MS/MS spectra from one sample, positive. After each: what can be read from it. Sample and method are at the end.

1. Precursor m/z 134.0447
[74.024] 100 <C2H4NO2+ (loss of C2H4O2)>
[88.039] 70 <C3H6NO2+ (loss of CH2O2)>
[87.100] 19
[84.960] 16
[87.026] 15
[88.076] 11
[70.065] 11
[98.060] 9
[116.034] 9 <C4H6NO3+ (loss of H2O)>
[56.965] 8
[61.011] 8
[86.096] 7
[116.070] 7
[104.012] 7
[74.060] 7
[123.079] 7
[73.029] 6 <C3H5O2+ (loss of CH3NO2)>
[134.045] 5 <C4H8NO4+ precursor>
[102.970] 5
[113.018] 5
[102.091] 5
[119.019] 4
[120.981] 4
[85.028] 3
[112.022] 3
[90.055] 3
[57.034] 3
[102.022] 3
-> [M+H]+ of C4H7NO4, probably Aspartic acid, NC(CC(=O)O)C(=O)O. Likely class: Carboxylic acids and derivatives. RT 0.3 min.
Candidates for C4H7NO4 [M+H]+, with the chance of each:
  0.81 Aspartic acid, NC(CC(=O)O)C(=O)O
  0.19 not listed

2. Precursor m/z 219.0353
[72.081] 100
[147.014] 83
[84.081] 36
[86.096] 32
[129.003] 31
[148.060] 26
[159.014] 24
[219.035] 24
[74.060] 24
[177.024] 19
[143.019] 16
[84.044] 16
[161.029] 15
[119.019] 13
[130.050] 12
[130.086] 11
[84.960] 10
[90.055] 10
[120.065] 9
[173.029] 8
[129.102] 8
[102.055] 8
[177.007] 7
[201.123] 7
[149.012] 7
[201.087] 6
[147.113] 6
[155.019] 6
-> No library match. No confident formula. Neutral losses: C2H2O to 177.024, C2H4O2 to 159.014. RT 0.3 min.

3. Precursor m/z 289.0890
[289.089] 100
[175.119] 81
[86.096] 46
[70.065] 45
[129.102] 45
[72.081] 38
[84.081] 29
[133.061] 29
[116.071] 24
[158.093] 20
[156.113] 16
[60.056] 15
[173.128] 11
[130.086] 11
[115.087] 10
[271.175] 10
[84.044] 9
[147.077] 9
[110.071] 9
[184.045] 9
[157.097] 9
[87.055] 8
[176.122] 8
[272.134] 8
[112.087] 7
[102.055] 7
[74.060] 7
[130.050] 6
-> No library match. No confident formula. Small ions: 157.097 C7H13N2O2+, 147.077 C5H11N2O3+, 116.071 C5H10NO2+, 115.087 C5H11N2O+, 112.087 C5H10N3+, 110.071 C5H8N3+, 102.055 C4H8NO2+, 87.055 C3H7N2O+, 86.096 C5H12N+, 84.081 C5H10N+, 84.044 C4H6NO+, 74.060 C3H8NO+, 72.081 C4H10N+, 70.065 C4H8N+. RT 0.3 min.

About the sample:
Organism: Rattus norvegicus
Acquired on: maXis
Material: feces
Method: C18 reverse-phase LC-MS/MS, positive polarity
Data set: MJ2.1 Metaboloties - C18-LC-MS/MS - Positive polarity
Tags: MJ2.1 metabolites
MassIVE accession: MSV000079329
